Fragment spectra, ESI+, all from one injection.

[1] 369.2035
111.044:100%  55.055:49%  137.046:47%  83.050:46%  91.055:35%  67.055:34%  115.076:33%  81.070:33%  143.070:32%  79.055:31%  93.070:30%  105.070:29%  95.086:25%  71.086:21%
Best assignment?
Best ion formula, uncertain: C23H29O4+. Another ion of the same compound would help confirm this. (p = 0.62). tR 2.6 min.

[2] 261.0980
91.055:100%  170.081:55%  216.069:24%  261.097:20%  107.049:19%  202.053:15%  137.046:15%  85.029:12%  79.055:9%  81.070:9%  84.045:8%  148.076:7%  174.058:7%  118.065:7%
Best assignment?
Likely Benznidazole, O=C(Cn1ccnc1[N+](=O)[O-])NCc1ccccc1 (C12H12N4O3, [M+H]+). A better scan would help confirm this. (p = 0.89). tR 2.4 min.
Structure candidates for C12H12N4O3 [M+H]+, most likely first: Benznidazole, O=C(Cn1ccnc1[N+](=O)[O-])NCc1ccccc1 89% | other 11%

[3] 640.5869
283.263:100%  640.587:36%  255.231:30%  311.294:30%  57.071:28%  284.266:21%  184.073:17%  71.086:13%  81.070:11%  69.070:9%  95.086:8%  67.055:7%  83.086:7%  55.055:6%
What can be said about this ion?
Best ion formula, uncertain: C39H78NO5+. tR 3.7 min.

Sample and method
Source: Mus musculus
Acquired on: Q Exactive
Latitude and longitude as deposited: 35.19 N, 97.44 W
Treatment: vehicle
Method: C8 column, positive mode, Q Exactive
Extract: methanol-water (1:1)
Material: heart slices
Project: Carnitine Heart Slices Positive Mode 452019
